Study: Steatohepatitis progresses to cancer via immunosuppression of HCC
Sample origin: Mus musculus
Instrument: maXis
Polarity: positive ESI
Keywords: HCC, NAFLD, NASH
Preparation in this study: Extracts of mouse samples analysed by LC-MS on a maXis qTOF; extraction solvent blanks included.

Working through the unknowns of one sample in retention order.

{"title": 1, "pepmass": 132.1013, "retention_time_s": 656, "ms2": [[83.998,4],[86.097,100,"C5H12N+"],[93.959,4],[97.014,3],[110.019,4],[111.019,5],[132.102,89,"precursor"]]}
Annotation: Ion C6H14NO2+, likely [M+H]+ of C6H13NO2; structure open. This scan alone may not settle the call.
Possible structures for C6H13NO2 [M+H]+ (probability): Leucine, CC(C)CC(N)C(=O)O (0.47); Isoleucine, CCC(C)C(N)C(=O)O (0.06); something else (0.47)

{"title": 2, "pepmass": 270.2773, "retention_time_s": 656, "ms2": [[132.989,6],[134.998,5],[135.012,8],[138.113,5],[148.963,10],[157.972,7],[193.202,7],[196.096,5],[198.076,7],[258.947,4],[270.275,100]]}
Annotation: Tentative composition C17H36NO+. This scan alone may not settle the call.

{"title": 3, "pepmass": 132.1012, "retention_time_s": 657, "ms2": [[86.097,100,"C5H12N+"],[97.011,8],[101.012,3],[115.964,5],[132.102,92,"precursor"]]}
Annotation: Tentatively Leucine, CC(C)CC(N)C(=O)O or a related isomer (C6H13NO2, [M+H]+).
Possible structures for C6H13NO2 [M+H]+ (probability): Leucine, CC(C)CC(N)C(=O)O (0.52); Isoleucine, CCC(C)C(N)C(=O)O (0.07); something else (0.41)

{"title": 4, "pepmass": 555.3683, "retention_time_s": 657, "ms2": [[93.070,18,"C7H9+"],[107.086,15,"C8H11+"],[133.102,15,"C10H13+"],[135.119,16],[168.087,12],[175.148,10,"C13H19+"],[182.059,10],[197.079,100,"C10H13O4+"],[198.083,13],[211.088,13],[278.219,12],[291.227,12],[331.183,12],[555.366,71,"precursor"]]}
Annotation: Composition C34H51O6+; not identified further. This scan alone may not settle the call.

{"title": 5, "pepmass": 132.1014, "retention_time_s": 658, "ms2": [[86.098,92,"C5H12N+"],[98.007,5],[99.923,3],[106.015,3],[119.017,4],[120.027,3],[132.101,100,"precursor"]]}
Annotation: Ion C6H14NO2+, likely [M+H]+ of C6H13NO2; structure open. This scan alone may not settle the call.
Possible structures for C6H13NO2 [M+H]+ (probability): Leucine, CC(C)CC(N)C(=O)O (0.47); Isoleucine, CCC(C)C(N)C(=O)O (0.06); something else (0.47)

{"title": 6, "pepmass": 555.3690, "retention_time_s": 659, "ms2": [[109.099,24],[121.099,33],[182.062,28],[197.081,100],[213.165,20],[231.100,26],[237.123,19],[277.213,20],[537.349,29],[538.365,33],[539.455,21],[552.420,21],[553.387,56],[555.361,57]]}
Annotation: Composition C34H51O6+; not identified further. This scan alone may not settle the call.

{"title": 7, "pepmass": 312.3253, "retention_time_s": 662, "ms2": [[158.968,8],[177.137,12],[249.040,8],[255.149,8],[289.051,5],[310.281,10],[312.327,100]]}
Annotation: Tentative composition C20H42NO+. This scan alone may not settle the call.

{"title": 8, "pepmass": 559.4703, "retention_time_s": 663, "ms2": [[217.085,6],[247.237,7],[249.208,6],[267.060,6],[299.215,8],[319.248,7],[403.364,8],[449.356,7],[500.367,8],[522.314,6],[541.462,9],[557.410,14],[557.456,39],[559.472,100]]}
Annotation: Tentative composition C36H63O4+. This scan alone may not settle the call.

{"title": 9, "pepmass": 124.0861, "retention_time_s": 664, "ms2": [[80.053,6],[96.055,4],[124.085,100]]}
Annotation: Tentative composition C6H10N3+.

{"title": 10, "pepmass": 445.3655, "retention_time_s": 664, "ms2": [[83.086,16,"C6H11+"],[121.100,10,"C9H13+"],[165.089,100,"C10H13O2+"],[166.096,14],[177.092,14,"C11H13O2+"],[205.121,12,"C13H17O2+"],[231.142,11],[233.152,11,"C15H21O2+"],[427.352,62,"C29H47O2+"],[428.358,100],[428.479,10],[429.365,17],[443.349,11],[445.365,10,"precursor"]]}
Annotation: Ion C29H49O3+, likely [M+H]+ of C29H48O3; structure open. Class: Prenol lipids.
Possible structures for C29H48O3 [M+H]+ (probability): Cc1c(C)c2c(c(C)c1O)CC(=O)C(C)(CCCC(C)CCCC(C)CCCC(C)C)O2 (0.04); Cc1c(C)c2c(c(C)c1O)CCC(C)(CCCC(C)CCCC(C)CCCC(C)C=O)O2 (in silico) (0.03); Cc1c(C)c2c(c(C)c1O)CCC(C)(CCCC(C)CCCC(C)CCCC1(C)CO1)O2 (in silico) (0.03); something else (0.90)

{"title": 11, "pepmass": 445.3663, "retention_time_s": 665, "ms2": [[137.095,8,"C9H13O+"],[163.114,20],[164.081,17],[165.088,52,"C10H13O2+"],[175.147,9,"C13H19+"],[203.105,14,"C13H15O2+"],[204.109,8],[205.121,23,"C13H17O2+"],[206.119,8],[259.213,8],[319.239,8],[427.358,98,"C29H47O2+"],[428.360,100],[429.375,25]]}
Annotation: Tentative composition C29H49O3+.

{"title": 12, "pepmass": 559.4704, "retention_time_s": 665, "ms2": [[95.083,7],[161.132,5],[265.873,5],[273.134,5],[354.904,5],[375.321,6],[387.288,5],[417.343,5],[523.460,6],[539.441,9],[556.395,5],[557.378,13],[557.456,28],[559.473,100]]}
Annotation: Tentative composition C36H63O4+. This scan alone may not settle the call.

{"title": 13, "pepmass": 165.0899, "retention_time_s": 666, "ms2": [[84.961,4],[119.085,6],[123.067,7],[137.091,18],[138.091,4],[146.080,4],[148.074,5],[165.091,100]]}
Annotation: Composition C10H13O2+; not identified further. This scan alone may not settle the call.

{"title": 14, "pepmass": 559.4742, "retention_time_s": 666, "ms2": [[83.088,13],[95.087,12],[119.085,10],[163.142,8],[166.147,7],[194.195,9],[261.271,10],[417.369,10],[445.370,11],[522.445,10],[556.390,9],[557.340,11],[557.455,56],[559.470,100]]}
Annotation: Tentative composition C36H63O4+. This scan alone may not settle the call.

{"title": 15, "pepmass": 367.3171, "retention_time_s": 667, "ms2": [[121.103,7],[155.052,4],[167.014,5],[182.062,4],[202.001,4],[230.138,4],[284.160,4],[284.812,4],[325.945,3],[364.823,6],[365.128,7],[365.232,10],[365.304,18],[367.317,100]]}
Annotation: Tentative composition C21H44NaO3+. This scan alone may not settle the call.

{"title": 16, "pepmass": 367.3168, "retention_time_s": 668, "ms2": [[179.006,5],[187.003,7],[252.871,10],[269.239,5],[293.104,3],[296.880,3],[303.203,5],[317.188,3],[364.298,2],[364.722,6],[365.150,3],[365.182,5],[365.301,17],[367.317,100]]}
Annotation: Tentative composition C21H44NaO3+. This scan alone may not settle the call.

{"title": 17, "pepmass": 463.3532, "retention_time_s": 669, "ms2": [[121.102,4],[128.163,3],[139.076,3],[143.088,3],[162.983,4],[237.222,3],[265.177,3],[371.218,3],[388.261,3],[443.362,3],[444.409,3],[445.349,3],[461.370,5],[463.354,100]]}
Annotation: Low-mass fragments fit 121.102 C9H13+.

{"title": 18, "pepmass": 165.0899, "retention_time_s": 669, "ms2": [[107.063,10],[119.970,5],[137.097,44,"C9H13O+"],[150.090,7],[165.091,100,"precursor"]]}
Annotation: Ion C10H13O2+, likely [M+H]+ of C10H12O2; structure open. This scan alone may not settle the call.

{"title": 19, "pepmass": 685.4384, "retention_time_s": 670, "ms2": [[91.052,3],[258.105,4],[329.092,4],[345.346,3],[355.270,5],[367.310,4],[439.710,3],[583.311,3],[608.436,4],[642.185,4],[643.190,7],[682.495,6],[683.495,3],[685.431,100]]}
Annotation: Tentative composition C42H63NaO4P+. This ion alone may not settle the call.

{"title": 20, "pepmass": 445.3664, "retention_time_s": 672, "ms2": [[95.085,20,"C7H11+"],[159.115,14,"C12H15+"],[164.081,23],[165.088,86],[166.096,25],[181.794,13],[205.121,29,"C13H17O2+"],[332.272,16],[345.355,18],[427.352,99,"C29H47O2+"],[428.363,100],[429.364,18],[443.319,13],[445.369,21,"precursor"]]}
Annotation: Tentative composition C29H49O3+.

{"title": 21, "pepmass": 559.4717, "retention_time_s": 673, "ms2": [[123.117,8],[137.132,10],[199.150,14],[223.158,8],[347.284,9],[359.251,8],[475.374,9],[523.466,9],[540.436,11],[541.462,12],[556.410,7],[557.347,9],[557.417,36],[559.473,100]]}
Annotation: Composition C36H63O4+; not identified further. This scan alone may not settle the call.

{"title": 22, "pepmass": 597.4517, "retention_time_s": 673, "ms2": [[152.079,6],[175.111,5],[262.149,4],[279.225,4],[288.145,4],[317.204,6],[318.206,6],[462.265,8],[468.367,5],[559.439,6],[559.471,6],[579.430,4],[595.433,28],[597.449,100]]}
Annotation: Tentative composition C36H62NaO5+. This ion alone may not settle the call.

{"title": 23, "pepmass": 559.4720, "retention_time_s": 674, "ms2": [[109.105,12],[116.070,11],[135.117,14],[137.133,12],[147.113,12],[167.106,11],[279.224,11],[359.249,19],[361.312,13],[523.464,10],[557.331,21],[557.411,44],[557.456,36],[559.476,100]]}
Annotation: Low-mass fragments fit 137.133 C10H17+, 135.117 C10H15+, 116.070 C5H10NO2+.

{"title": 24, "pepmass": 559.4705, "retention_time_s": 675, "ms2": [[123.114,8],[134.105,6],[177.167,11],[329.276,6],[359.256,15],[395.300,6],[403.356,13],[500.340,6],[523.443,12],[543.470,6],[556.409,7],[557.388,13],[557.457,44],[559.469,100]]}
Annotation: Tentative composition C36H63O4+.

{"title": 25, "pepmass": 445.3663, "retention_time_s": 675, "ms2": [[112.117,5],[119.085,6,"C9H11+"],[137.096,8,"C9H13O+"],[151.150,7],[157.008,6],[165.090,100,"C10H13O2+"],[201.117,6],[215.142,7,"C15H19O+"],[229.104,6],[419.767,6],[427.357,24,"C29H47O2+"],[428.359,8],[443.315,11],[445.369,9,"precursor"]]}
Annotation: Tentative composition C29H49O3+.

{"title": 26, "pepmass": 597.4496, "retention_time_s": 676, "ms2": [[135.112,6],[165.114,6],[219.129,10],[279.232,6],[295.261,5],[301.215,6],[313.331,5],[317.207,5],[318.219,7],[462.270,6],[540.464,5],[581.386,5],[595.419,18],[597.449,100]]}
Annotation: Tentative composition C36H62NaO5+. This ion alone may not settle the call.

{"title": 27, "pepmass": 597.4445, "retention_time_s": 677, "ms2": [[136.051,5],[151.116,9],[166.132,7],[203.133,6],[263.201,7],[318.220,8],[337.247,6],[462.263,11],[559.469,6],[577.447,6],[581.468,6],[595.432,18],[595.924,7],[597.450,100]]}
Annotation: Tentative composition C36H62NaO5+. This ion alone may not settle the call.

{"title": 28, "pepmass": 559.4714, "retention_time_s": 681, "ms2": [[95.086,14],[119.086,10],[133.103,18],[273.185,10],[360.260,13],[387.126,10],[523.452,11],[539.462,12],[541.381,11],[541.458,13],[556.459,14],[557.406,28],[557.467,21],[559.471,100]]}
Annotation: Tentative composition C36H63O4+.

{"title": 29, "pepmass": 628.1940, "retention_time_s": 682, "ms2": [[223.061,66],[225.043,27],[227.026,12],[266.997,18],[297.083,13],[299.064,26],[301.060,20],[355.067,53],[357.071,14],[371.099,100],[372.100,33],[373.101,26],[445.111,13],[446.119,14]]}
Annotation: Reads as siloxane background ion.
